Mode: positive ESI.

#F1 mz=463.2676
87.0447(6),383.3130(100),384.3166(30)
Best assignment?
[M+Na]+ of C21H44O7S; probably 2-[2-(2-pentadecoxyethoxy)ethoxy]ethyl hydrogen sulfate, CCCCCCCCCCCCCCCOCCOCCOCCOS(=O)(=O)O or a near isomer. Likely class: Organic sulfuric acids and derivatives. Observed at 6.2 min.
Peak assignments: 87.0447 C4H7O2+ | 383.3130 C21H44NaO4+ loss of SO3
Chance of each structure for C21H44O7S [M+Na]+: 2-[2-(2-pentadecoxyethoxy)ethoxy]ethyl hydrogen sulfate, CCCCCCCCCCCCCCCOCCOCCOCCOS(=O)(=O)O: 0.71 | none of these: 0.29

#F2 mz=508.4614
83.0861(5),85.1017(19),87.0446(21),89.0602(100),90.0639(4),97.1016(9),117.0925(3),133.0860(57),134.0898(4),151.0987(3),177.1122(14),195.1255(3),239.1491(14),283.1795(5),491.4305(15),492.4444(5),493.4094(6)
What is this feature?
Low-mass fragments fit 97.1016 C7H13+, 89.0602 C4H9O2+, 87.0446 C4H7O2+, 85.1017 C6H13+. Observed at 6.3 min.

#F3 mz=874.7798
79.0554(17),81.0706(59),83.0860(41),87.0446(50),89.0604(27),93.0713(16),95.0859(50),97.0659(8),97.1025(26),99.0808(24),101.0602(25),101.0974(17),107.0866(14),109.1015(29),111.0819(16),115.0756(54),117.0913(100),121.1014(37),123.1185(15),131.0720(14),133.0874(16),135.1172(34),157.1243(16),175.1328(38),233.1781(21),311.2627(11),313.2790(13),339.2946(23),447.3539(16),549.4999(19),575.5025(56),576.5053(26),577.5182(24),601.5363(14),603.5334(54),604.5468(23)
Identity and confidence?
Low-mass fragments fit 135.1172 C10H15+, 121.1014 C9H13+, 117.0913 C6H13O2+, 115.0756 C6H11O2+, 109.1015 C8H13+, 101.0602 C5H9O2+, 99.0808 C6H11O+, 95.0859 C7H11+, 89.0604 C4H9O2+, 87.0446 C4H7O2+, 83.0860 C6H11+, 81.0706 C6H9+. Observed at 6.7 min.

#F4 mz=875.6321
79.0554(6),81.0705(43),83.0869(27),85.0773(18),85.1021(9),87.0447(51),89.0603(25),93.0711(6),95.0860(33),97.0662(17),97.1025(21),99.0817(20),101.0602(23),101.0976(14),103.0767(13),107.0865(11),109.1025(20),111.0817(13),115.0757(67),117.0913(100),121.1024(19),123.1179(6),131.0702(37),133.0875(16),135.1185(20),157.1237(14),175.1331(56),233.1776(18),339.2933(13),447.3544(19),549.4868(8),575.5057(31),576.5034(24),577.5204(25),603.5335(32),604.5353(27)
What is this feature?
Low-mass fragments fit 123.1179 C9H15+, 117.0913 C6H13O2+, 115.0757 C6H11O2+, 107.0865 C8H11+, 101.0602 C5H9O2+, 95.0860 C7H11+, 89.0603 C4H9O2+, 87.0447 C4H7O2+, 85.1021 C6H13+, 81.0705 C6H9+. Observed at 6.8 min.

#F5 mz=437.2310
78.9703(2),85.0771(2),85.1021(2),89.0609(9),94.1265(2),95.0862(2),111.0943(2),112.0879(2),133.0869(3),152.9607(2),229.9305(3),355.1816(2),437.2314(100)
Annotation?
Low-mass fragments fit 95.0862 C7H11+, 85.1021 C6H13+. Observed at 7.1 min.

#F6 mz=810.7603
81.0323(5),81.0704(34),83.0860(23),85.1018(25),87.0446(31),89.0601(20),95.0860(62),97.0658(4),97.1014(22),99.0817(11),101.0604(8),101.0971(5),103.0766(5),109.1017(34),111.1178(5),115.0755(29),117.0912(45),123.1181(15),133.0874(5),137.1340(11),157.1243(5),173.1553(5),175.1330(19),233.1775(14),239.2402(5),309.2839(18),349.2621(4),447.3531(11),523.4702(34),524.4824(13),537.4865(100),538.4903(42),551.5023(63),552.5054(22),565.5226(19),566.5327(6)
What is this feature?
Low-mass fragments fit 117.0912 C6H13O2+, 115.0755 C6H11O2+, 111.1178 C8H15+, 109.1017 C8H13+, 101.0604 C5H9O2+, 97.1014 C7H13+, 95.0860 C7H11+, 89.0601 C4H9O2+, 87.0446 C4H7O2+, 85.1018 C6H13+, 83.0860 C6H11+, 81.0704 C6H9+. Observed at 7.3 min.

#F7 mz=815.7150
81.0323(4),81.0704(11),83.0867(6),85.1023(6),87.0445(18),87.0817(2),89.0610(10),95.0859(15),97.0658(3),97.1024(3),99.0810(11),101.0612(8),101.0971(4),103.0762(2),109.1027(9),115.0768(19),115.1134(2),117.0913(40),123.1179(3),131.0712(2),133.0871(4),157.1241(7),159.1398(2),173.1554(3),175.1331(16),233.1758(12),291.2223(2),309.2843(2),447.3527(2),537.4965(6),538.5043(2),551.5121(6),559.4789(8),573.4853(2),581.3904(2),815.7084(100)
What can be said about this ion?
Low-mass fragments fit 131.0712 C6H11O3+, 117.0913 C6H13O2+, 103.0762 C5H11O2+, 101.0971 C6H13O+, 99.0810 C6H11O+, 97.0658 C6H9O+, 95.0859 C7H11+, 87.0445 C4H7O2+, 81.0704 C6H9+. Observed at 7.3 min.

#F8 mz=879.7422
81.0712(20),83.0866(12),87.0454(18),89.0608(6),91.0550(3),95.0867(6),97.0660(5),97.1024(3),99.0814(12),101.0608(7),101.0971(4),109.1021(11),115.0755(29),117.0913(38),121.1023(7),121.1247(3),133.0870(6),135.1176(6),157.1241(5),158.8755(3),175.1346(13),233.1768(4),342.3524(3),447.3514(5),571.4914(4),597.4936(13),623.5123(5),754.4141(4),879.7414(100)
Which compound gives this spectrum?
Low-mass fragments fit 135.1176 C10H15+, 117.0913 C6H13O2+, 115.0755 C6H11O2+, 109.1021 C8H13+, 101.0971 C6H13O+, 99.0814 C6H11O+, 91.0550 C7H7+. Observed at 7.4 min.

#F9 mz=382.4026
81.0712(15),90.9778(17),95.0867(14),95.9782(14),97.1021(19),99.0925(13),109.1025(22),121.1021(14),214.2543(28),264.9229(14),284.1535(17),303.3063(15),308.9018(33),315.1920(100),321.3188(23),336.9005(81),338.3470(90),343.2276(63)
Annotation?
Low-mass fragments fit 121.1021 C9H13+, 99.0925 C5H11N2+, 97.1021 C7H13+. Observed at 7.5 min.

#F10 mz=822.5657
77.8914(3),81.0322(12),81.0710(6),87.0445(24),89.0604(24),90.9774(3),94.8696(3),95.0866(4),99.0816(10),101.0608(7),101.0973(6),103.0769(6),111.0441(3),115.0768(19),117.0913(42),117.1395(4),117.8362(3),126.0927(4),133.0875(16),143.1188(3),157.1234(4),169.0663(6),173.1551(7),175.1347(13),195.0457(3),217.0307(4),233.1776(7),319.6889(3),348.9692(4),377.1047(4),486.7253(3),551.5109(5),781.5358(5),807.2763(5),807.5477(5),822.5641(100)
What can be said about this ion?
Low-mass fragments fit 157.1234 C9H17O2+, 143.1188 C7H15N2O+, 117.1395 C6H17N2+, 117.0913 C6H13O2+, 89.0604 C4H9O2+, 87.0445 C4H7O2+. Observed at 7.7 min.

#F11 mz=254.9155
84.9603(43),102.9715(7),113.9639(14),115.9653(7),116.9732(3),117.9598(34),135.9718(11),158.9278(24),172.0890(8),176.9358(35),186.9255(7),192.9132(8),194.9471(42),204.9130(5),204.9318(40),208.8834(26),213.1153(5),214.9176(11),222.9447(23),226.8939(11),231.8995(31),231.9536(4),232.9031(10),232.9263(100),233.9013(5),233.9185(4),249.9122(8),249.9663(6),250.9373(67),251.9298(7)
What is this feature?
Likely inorganic or metal-containing ion. Observed at 7.9 min.

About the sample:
Source given for the study: environmental samples
MS platform: Q Exactive
Preparation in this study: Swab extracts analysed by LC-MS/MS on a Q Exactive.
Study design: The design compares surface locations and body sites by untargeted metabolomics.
Material: car surface swab
Data set: MS Human habitat Group 3
Tags: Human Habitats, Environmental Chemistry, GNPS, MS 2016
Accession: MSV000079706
